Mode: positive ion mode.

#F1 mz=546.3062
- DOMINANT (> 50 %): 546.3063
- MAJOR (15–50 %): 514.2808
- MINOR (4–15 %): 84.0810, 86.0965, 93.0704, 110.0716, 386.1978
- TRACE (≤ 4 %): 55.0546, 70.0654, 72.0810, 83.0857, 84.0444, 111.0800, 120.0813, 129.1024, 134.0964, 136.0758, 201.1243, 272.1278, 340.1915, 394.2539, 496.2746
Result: Precursor loses CH4O to 514.2808. Small ions: 136.0758 C8H10NO+, 134.0964 C9H12N+, 129.1024 C6H13N2O+, 120.0813 C8H10N+, 110.0716 C5H8N3+, 93.0704 C7H9+, 86.0965 C5H12N+, 84.0810 C5H10N+, 84.0444 C4H6NO+, 83.0857 C6H11+, 72.0810 C4H10N+, 70.0654 C4H8N+, 55.0546 C4H7+. Commonly read as 110.0716 (histidine immonium), 86.0965 (leucine or isoleucine immonium), 84.0810 (lysine or pipecolate immonium), though other structures fit. No confident formula. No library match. It comes off at 509 s. Energy setting: 32.

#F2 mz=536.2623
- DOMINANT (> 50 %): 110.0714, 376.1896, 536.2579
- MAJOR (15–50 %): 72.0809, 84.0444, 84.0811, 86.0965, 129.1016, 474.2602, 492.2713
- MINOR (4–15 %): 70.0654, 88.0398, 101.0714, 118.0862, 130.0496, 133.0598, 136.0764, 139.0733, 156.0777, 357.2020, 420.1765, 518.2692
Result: Small ions: 136.0764 C8H10NO+, 130.0496 C5H8NO3+, 118.0862 C5H12NO2+, 110.0714 C5H8N3+, 101.0714 C4H9N2O+, 88.0398 C3H6NO2+, 86.0965 C5H12N+, 84.0811 C5H10N+, 84.0444 C4H6NO+, 72.0809 C4H10N+, 70.0654 C4H8N+. Commonly read as 136.0764 (tyrosine immonium), 110.0714 (histidine immonium), 86.0965 (leucine or isoleucine immonium), though other structures fit. No confident formula. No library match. It comes off at 510 s. Energy setting: 32.

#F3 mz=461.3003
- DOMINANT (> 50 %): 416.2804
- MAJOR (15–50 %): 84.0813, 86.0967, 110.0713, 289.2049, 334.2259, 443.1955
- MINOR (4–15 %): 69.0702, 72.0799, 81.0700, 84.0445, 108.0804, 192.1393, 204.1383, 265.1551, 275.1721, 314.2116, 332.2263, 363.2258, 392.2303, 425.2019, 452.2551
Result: Precursor loses CH3NO to 416.2804. Small ions: 110.0713 C5H8N3+, 108.0804 C7H10N+, 86.0967 C5H12N+, 84.0813 C5H10N+, 84.0445 C4H6NO+, 81.0700 C6H9+, 69.0702 C5H9+. Commonly read as 110.0713 (histidine immonium), 86.0967 (leucine or isoleucine immonium), 84.0813 (lysine or pipecolate immonium), though other structures fit. Ranked ion formulas (unconfirmed): C26H41N2O5+ 0.24. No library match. It comes off at 510 s. Energy setting: 32.

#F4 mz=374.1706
- DOMINANT (> 50 %): 116.0706 [C5H10NO2+]
- MAJOR (15–50 %): 70.0653 [C4H8N+], 120.0808 [C8H10N+], 231.1134 [C13H15N2O2+]
- MINOR (4–15 %): 84.0442 [C4H6NO+]
- TRACE (≤ 4 %): 81.0701, 86.0961, 110.0716, 131.0858, 131.1267, 148.0775, 186.0916, 259.1110, 291.1562
Result: Tentatively O=C1CCC(C(=O)NC(Cc2ccccc2)C(=O)N2CCCC2C(=O)O)N1 or a related isomer (C19H23N3O5, [M+H]+). Estimated probability 0.62. It comes off at 510 s. Energy setting: 32.
Chance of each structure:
  O=C1CCC(C(=O)NC(Cc2ccccc2)C(=O)N2CCCC2C(=O)O)N1 as [M+H]+ (0.62)
  Glu-Phe-Pro, NC(CCC(=O)O)C(=O)NC(Cc1ccccc1)C(=O)N1CCCC1C(=O)O as [M+H-H2O]+ (0.08)
  not listed (0.30)

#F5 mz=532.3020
- DOMINANT (> 50 %): 110.0714 [C5H8N3+], 514.2920 [C28H40N3O6+ loss of H2O], 532.3000 [C28H42N3O7+ (precursor)]
- MAJOR (15–50 %): 136.0730, 156.0769 [C6H10N3O2+], 165.0532 [C7H7N3O2+•], 182.0816 [C9H12NO3+], 217.1223 [C14H17O2+], 468.2841 [C24H40N2O7+•]
- MINOR (4–15 %): 70.0656 [C4H8N+], 72.0805 [C4H10N+], 81.0697 [C6H9+], 84.0445 [C4H6NO+], 84.0811 [C5H10N+], 86.0969 [C5H12N+], 91.0538 [C7H7+], 93.0703 [C7H9+], 99.0801 [C6H11O+], 105.0693 [C8H9+], 129.1029 [C6H13N2O+], 199.1129 [C14H15O+], 201.1237 [C9H17N2O3+]
Result: Likely formula C28H41N3O7 ([M+H]+, ion C28H42N3O7+). Estimated probability 0.87. The spectrum may be mixed. It comes off at 511 s. Energy setting: 32.
Chance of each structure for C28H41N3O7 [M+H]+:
  CCC=CCC(O)C=CC1OC(C(O)CC=CCC=CCCC(=O)NC(Cc2cnc[nH]2)C(=O)O)CC1O (in silico) (0.13)
  not listed (0.87)

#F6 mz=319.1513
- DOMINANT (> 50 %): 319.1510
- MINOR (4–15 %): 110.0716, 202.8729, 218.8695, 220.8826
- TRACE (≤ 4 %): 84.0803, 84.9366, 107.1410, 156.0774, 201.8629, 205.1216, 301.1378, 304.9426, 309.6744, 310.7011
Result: Small ions: 110.0716 C5H8N3+, 84.0803 C5H10N+. Commonly read as 110.0716 (histidine immonium), 84.0803 (lysine or pipecolate immonium), though other structures fit. No confident formula. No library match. It comes off at 511 s. Energy setting: 32.

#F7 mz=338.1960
- DOMINANT (> 50 %): 338.1963 [C18H28NO5+ (precursor)]
- MAJOR (15–50 %): 320.1854 [C18H26NO4+ loss of H2O]
- MINOR (4–15 %): 110.0707, 132.0807 [C9H10N+], 160.0762 [C10H10NO+], 164.0714 [C9H10NO2+], 206.0815 [C11H12NO3+], 246.1842, 274.1781, 302.1746 [C18H24NO3+ loss of 2 H2O]
- TRACE (≤ 4 %): 84.0809 [C5H10N+], 99.0805 [C6H11O+], 178.0856 [C10H12NO2+], 220.0962 [C12H14NO3+], 228.1791, 238.1069 [C12H16NO4+], 323.9130
Result: Likely formula C18H27NO5 ([M+H]+, ion C18H28NO5+). Estimated probability 0.72. It comes off at 511 s. Energy setting: 32.

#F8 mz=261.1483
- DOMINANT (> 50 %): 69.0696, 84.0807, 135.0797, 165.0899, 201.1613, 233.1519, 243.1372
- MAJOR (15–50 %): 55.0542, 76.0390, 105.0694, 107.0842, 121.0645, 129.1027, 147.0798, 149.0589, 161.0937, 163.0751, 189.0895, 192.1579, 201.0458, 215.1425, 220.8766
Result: Precursor loses H2O to 243.1372. Small ions: 129.1027 C6H13N2O+, 121.0645 C8H9O+, 105.0694 C8H9+, 84.0807 C5H10N+, 69.0696 C5H9+, 55.0542 C4H7+. Commonly read as 84.0807 (lysine or pipecolate immonium), though other structures fit. No confident formula. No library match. The spectrum may be mixed. It comes off at 511 s. Energy setting: 32.

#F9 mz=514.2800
- DOMINANT (> 50 %): 514.2811 [C29H40NO7+ (precursor)]
- MINOR (4–15 %): 84.0811 [C5H10N+], 110.0717, 272.1274 [C16H18NO3+], 398.1980 [C23H28NO5+], 496.2701 [C29H38NO6+ loss of H2O]
- TRACE (≤ 4 %): 70.0651 [C4H8N+], 81.0697 [C6H9+], 84.0443 [C4H6NO+], 86.0969 [C5H12N+], 107.0497 [C7H7O+], 108.0809 [C7H10N+], 123.0438 [C7H7O2+], 129.1025, 136.0759 [C8H10NO+], 147.0445 [C9H7O2+], 156.0768, 226.1237 [C15H16NO+], 234.1486 [C14H20NO2+], 258.1124 [C15H16NO3+], 350.2335 [C20H32NO4+], 468.2751 [C28H38NO5+ loss of CH2O2]
Result: Ion formula C29H40NO7+; adduct and structure open. This scan alone may not settle the call. Estimated probability 0.91. It comes off at 512 s. Energy setting: 32.

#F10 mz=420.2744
- DOMINANT (> 50 %): 420.2748 [C24H38NO5+ (precursor)]
- MINOR (4–15 %): 70.0653 [C4H8N+], 81.0701 [C6H9+], 99.0804 [C6H11O+], 402.2687
- TRACE (≤ 4 %): 84.0441 [C4H6NO+], 84.0808 [C5H10N+], 86.0970 [C5H12N+], 93.0698 [C7H9+], 95.0861 [C7H11+], 110.0718, 114.1027, 157.1007 [C12H13+], 161.0983, 169.1030, 185.0973, 213.1257, 286.1778, 315.1977 [C23H25N+•], 333.2091 [C23H27NO+•], 384.2487, 411.2648
Result: Likely formula C24H37NO5 ([M+H]+, ion C24H38NO5+). This scan alone may not settle the call. Estimated probability 0.82. It comes off at 512 s. Energy setting: 32.

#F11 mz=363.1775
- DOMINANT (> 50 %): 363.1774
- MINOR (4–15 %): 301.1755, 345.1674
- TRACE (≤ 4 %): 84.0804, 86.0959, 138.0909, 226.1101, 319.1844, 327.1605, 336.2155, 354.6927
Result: Precursor loses H2O to 345.1674. Small ions: 84.0804 C5H10N+. Commonly read as 84.0804 (lysine or pipecolate immonium), though other structures fit. No confident formula. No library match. It comes off at 512 s. Energy setting: 32.

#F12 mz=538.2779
- DOMINANT (> 50 %): 84.0813 [C5H10N+], 110.0715, 378.2013 [C19H31NaO6+•], 476.2773 [C28H39NNaO4+ loss of CH2O3], 494.2896 [C28H41NNaO5+ loss of CO2]
- MAJOR (15–50 %): 70.0651 [C4H8N+], 72.0807 [C4H10N+], 84.0444 [C4H6NO+], 86.0968 [C5H12N+], 129.1022, 434.2920 [C25H40NO5+]
- MINOR (4–15 %): 60.0448 [C2H6NO+], 88.0392 [C3H6NO2+], 98.0966 [C6H12N+], 101.0708, 112.1116 [C7H14N+], 120.0818 [C8H10N+], 130.0483 [C3H9NNaO3+], 136.0742 [C6H11NNaO+], 156.0771, 201.1234, 520.2955
Result: Likely formula C29H41NO7 ([M+Na]+, ion C29H41NNaO7+). Another ion of the same compound would help confirm this. Estimated probability 0.73. It comes off at 513 s. Energy setting: 32.

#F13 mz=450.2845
- DOMINANT (> 50 %): 450.2833 [C25H40NO6+ (precursor)]
- MAJOR (15–50 %): 72.0808 [C4H10N+]
- MINOR (4–15 %): 81.0698 [C6H9+], 84.0804 [C5H10N+], 110.0714, 274.1859, 334.2011 [C19H28NO4+], 403.2308, 404.2815, 432.2750 [C25H38NO5+ loss of H2O], 441.2632
- TRACE (≤ 4 %): 69.0695 [C5H9+], 86.0961 [C5H12N+], 88.0393 [C3H6NO2+], 187.1101, 208.1333 [C12H18NO2+], 239.1034, 256.1281, 398.6964, 409.2614, 418.2655, 441.7705
Result: Ion formula probably C25H40NO6+. This scan alone may not settle the call. Estimated probability 0.82. The spectrum may be mixed. It comes off at 513 s. Energy setting: 32.

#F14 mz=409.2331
- DOMINANT (> 50 %): 86.0974 [C5H12N+], 110.0710, 118.0863 [C5H12NO2+], 391.2143
- MAJOR (15–50 %): 72.0807 [C4H10N+], 74.0594 [C3H8NO+], 84.0437 [C4H6NO+], 84.0804 [C5H10N+], 130.0505 [C5H8NO3+], 147.0804 [C10H11O+], 262.1832, 280.1885, 374.1882
Result: Ion formula C21H33N2O6+; adduct and structure open. This scan alone may not settle the call. Estimated probability 0.96. The spectrum may be mixed. It comes off at 514 s. Energy setting: 32.

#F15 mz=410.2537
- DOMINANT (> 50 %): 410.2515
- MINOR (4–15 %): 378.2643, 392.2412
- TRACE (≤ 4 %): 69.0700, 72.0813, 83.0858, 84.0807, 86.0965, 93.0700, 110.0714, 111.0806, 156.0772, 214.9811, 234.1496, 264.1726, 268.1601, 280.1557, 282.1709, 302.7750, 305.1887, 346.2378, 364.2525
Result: Precursor loses CH2O2 + H2O to 346.2378. Small ions: 156.0772 C6H10N3O2+, 111.0806 C7H11O+, 110.0714 C5H8N3+, 93.0700 C7H9+, 86.0965 C5H12N+, 84.0807 C5H10N+, 83.0858 C6H11+, 72.0813 C4H10N+, 69.0700 C5H9+. Commonly read as 110.0714 (histidine immonium), 86.0965 (leucine or isoleucine immonium), 84.0807 (lysine or pipecolate immonium), though other structures fit. No confident formula. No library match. It comes off at 514 s. Energy setting: 32.

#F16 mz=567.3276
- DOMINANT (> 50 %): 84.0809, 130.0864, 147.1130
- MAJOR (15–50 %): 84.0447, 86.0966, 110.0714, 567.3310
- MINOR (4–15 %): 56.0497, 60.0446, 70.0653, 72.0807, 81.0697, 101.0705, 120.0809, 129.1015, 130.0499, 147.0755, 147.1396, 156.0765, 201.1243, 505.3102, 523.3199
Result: Small ions: 156.0765 C6H10N3O2+, 147.1130 C6H15N2O2+, 130.0864 C6H12NO2+, 130.0499 C5H8NO3+, 120.0809 C8H10N+, 110.0714 C5H8N3+, 101.0705 C4H9N2O+, 86.0966 C5H12N+, 84.0809 C5H10N+, 84.0447 C4H6NO+, 81.0697 C6H9+, 72.0807 C4H10N+, 70.0653 C4H8N+, 60.0446 C2H6NO+, 56.0497 C3H6N+. Commonly read as 110.0714 (histidine immonium), 86.0966 (leucine or isoleucine immonium), 84.0809 (lysine or pipecolate immonium), though other structures fit. No confident formula. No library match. It comes off at 514 s. Energy setting: 32.

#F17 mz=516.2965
- DOMINANT (> 50 %): 84.0812 [C5H10N+], 110.0718, 129.1023, 401.2144, 499.2718
- MAJOR (15–50 %): 70.0655 [C4H8N+], 72.0810 [C4H10N+], 81.0703 [C6H9+], 84.0451 [C4H6NO+], 86.0965 [C5H12N+], 112.1126 [C7H14N+], 156.0776, 201.1234, 355.2052 [C26H27O+], 471.2933
- MINOR (4–15 %): 99.0798 [C6H11O+], 107.0492 [C7H7O+], 120.0815 [C8H10N+], 136.0755 [C8H10NO+], 138.0913 [C8H12NO+], 456.2491, 471.1421
Result: Likely formula C29H41NO7 ([M+H]+, ion C29H42NO7+). This scan alone may not settle the call. Estimated probability 0.73. It comes off at 515 s. Energy setting: 32.

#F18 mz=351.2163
- DOMINANT (> 50 %): 297.1852 [C20H25O2+ loss of 3 H2O], 315.1956 [C20H27O3+ loss of 2 H2O], 333.2083
- MAJOR (15–50 %): 81.0700 [C6H9+], 85.0651 [C5H9O+], 95.0857 [C7H11+], 99.0805 [C6H11O+], 129.0699 [C10H9+], 131.0867, 143.0860 [C11H11+], 145.1009 [C11H13+], 155.0860 [C12H11+], 157.1017 [C12H13+], 169.1018 [C13H13+], 171.1172 [C13H15+], 181.1016 [C14H13+], 211.1487, 218.8690, 237.1646 [C18H21+], 269.1906 [C19H25O+ loss of CH6O4], 279.1740 [C20H23O+ loss of H8O4], 351.2164 [C20H31O5+ (precursor)]
Result: Likely formula C20H30O5 ([M+H]+, ion C20H31O5+). Estimated probability 0.72. It comes off at 515 s. Energy setting: 32.

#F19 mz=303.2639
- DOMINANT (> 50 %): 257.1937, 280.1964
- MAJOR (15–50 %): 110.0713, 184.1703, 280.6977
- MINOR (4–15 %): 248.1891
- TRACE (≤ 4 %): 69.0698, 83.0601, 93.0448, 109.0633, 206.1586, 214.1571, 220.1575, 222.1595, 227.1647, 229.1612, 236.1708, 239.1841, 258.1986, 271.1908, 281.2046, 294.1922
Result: Ion formula probably C16H35N2O3+. This scan alone may not settle the call. Much of the strong signal is not assigned to this ion. The spectrum may be mixed. It comes off at 515 s. Energy setting: 32.

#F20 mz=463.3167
- DOMINANT (> 50 %): 463.3170 [C26H43N2O5+ (precursor)]
- MAJOR (15–50 %): 418.2951 [C25H40NO4+ loss of CH3NO]
- MINOR (4–15 %): 84.0809 [C5H10N+], 334.2377 [C20H32NO3+]
- TRACE (≤ 4 %): 69.0702, 70.0652, 81.0703, 84.0444, 86.0965 [C5H12N+], 110.0713, 114.1032, 129.1019, 130.0876, 192.1389, 222.1502, 237.1627, 306.2047, 316.2274, 400.2846, 419.3267 [C25H43N2O3+ loss of CO2], 445.2701, 446.2756
Result: Ion formula probably C26H43N2O5+. This scan alone may not settle the call. Estimated probability 0.73. It comes off at 515 s. Energy setting: 32.

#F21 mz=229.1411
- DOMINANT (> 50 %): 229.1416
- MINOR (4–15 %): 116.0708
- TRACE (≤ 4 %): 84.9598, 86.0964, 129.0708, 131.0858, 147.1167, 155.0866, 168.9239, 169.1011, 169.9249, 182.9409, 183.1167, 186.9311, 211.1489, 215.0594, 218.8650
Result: Reads as inorganic or metal-containing ion. This scan alone may not settle the call. Estimated probability 0.78. It comes off at 516 s. Energy setting: 32.

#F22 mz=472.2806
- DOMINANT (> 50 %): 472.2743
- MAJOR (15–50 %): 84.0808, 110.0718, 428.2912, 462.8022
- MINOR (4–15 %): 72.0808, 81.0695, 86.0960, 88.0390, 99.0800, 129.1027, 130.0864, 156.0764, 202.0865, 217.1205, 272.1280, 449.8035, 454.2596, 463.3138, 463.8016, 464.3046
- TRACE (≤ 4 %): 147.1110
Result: Precursor loses CO2 to 428.2912. Small ions: 156.0764 C6H10N3O2+, 130.0864 C6H12NO2+, 129.1027 C6H13N2O+, 88.0390 C3H6NO2+, 86.0960 C5H12N+, 84.0808 C5H10N+, 81.0695 C6H9+, 72.0808 C4H10N+. Commonly read as 86.0960 (leucine or isoleucine immonium), 84.0808 (lysine or pipecolate immonium), though other structures fit. Ranked ion formulas (unconfirmed): C26H38N3O5+ 0.37. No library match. The spectrum may be mixed. It comes off at 516 s. Energy setting: 32.

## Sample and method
Organism: Homo sapiens
Mass spectrometer: Thermo Q Exactive HF-X Orbitrap
Run details: clinical group: low semen quality; material: seminal plasma; birth outcome: Not-live birth; seminal quality: LSQ; chromatography: Reversed phase; Acquity UPLC HSS T3 C18 (100 x 2.1mm, 1.8um)
Study: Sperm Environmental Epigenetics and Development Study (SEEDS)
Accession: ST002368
